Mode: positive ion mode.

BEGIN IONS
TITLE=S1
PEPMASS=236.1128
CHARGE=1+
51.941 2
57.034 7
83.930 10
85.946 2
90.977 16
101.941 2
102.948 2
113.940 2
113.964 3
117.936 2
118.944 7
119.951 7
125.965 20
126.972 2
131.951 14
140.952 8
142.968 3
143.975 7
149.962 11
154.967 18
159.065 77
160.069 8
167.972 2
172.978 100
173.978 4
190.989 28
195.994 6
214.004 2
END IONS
Ion formula C9H18NO6+; adduct and structure open. Much of the strong signal is not assigned to this ion. RT = 474 s

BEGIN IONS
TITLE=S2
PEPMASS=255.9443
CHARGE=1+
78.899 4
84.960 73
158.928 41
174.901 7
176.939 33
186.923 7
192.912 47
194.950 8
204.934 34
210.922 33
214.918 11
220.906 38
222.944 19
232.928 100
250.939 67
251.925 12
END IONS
Likely inorganic or metal-containing ion. Estimated probability 0.80. RT = 475 s

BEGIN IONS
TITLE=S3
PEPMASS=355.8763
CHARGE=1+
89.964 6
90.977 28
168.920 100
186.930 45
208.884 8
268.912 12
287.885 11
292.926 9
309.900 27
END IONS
Likely inorganic or metal-containing ion. Estimated probability 0.80. RT = 475 s

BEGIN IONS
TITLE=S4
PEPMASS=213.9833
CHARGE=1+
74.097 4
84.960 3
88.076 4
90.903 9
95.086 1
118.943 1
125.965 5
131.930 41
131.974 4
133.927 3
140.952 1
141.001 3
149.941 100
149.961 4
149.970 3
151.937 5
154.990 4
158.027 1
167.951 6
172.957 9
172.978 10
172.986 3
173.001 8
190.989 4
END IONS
Likely inorganic or metal-containing ion. Estimated probability 0.80. RT = 475 s

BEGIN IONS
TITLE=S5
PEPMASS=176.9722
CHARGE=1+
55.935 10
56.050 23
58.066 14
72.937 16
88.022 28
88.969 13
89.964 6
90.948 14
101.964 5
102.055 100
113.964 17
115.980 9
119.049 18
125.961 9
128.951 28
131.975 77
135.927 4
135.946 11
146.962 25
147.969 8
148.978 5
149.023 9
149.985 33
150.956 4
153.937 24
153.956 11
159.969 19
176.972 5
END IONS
Likely inorganic or metal-containing ion. Estimated probability 0.80. RT = 477 s

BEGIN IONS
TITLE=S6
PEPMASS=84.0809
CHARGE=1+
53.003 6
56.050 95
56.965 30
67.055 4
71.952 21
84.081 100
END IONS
Likely formula C5H9N ([M+H]+, ion C5H10N+). This scan alone may not settle the call. Estimated probability 0.89. RT = 478 s.
Structure candidates for C5H9N [M+H]+, most likely first: 0.31 Pentanenitrile, CCCCC#N; 0.05 2-Methylbutyronitrile, CCC(C)C#N; 0.03 1-methyl-1-azaspiro[2.2]pentane, CN1CC12CC2; 0.61 other
Peak assignments: m/z 56.050 C3H6N+ loss of C2H4; m/z 67.055 C5H7+ loss of NH3; m/z 84.081 C5H10N+ (precursor)

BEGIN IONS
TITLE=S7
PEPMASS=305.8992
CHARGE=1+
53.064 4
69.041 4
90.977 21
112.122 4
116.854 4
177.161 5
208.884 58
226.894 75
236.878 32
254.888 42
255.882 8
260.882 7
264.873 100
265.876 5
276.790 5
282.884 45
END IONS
Likely inorganic or metal-containing ion. Estimated probability 0.80. RT = 479 s

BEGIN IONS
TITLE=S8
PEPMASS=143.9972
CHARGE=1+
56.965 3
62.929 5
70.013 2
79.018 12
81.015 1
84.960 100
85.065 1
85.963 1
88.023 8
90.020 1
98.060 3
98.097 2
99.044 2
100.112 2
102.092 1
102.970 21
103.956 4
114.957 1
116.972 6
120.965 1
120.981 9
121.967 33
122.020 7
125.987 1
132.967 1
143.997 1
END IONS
Likely inorganic or metal-containing ion. Estimated probability 0.80. RT = 480 s

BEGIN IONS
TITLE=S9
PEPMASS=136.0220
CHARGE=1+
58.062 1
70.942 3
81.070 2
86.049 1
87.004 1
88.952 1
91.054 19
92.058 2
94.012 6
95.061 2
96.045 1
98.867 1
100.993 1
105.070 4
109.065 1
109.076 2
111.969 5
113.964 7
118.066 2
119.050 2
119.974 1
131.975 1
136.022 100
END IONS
Best ion formula, uncertain: C7H6NS+. The call may need more than this one scan. RT = 480 s

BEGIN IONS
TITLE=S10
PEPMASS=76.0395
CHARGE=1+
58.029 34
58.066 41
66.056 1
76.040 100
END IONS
Likely formula C2H5NO2 ([M+H]+, ion C2H6NO2+). RT = 482 s

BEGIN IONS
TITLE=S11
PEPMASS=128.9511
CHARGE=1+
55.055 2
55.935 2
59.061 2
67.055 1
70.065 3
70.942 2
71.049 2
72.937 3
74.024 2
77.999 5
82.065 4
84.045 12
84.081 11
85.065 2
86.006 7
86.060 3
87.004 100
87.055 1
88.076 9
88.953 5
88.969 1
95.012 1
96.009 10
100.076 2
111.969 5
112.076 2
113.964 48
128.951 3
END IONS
No confident match or formula. RT = 485 s

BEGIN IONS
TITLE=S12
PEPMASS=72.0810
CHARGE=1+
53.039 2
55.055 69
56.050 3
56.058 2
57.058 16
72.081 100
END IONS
Ion formula C4H10N+; adduct and structure open. Estimated probability 1.00. RT = 487 s.
Peak assignments: m/z 55.055 C4H7+ loss of NH3; m/z 56.050 C3H6N+ loss of CH4; m/z 72.081 C4H10N+ (precursor)

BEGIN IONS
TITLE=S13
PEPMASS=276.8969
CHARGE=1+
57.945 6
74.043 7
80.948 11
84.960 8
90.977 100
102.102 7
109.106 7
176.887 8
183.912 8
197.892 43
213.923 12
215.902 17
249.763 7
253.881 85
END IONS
Likely inorganic or metal-containing ion. This scan alone may not settle the call. Estimated probability 0.78. RT = 487 s

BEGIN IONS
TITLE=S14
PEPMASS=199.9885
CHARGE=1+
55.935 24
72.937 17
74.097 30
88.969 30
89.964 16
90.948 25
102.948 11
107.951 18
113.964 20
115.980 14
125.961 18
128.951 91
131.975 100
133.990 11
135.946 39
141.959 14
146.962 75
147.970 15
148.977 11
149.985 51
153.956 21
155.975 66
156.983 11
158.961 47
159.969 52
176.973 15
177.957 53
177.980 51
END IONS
Likely inorganic or metal-containing ion. Estimated probability 0.80. RT = 488 s

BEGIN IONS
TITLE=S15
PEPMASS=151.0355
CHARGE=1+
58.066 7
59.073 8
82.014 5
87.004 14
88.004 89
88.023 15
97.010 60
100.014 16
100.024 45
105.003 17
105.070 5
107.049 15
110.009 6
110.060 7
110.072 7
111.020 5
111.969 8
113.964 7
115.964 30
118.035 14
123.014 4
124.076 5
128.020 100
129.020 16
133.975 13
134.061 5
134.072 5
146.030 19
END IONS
Reads as magnesium adduct ion (MgC5H7N2O2+). This scan alone may not settle the call. Estimated probability 0.80. RT = 489 s

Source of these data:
Source: Mus musculus
Mass spectrometer: Q Exactive
Run details: material: blood plasma; time: 10 weeks
Data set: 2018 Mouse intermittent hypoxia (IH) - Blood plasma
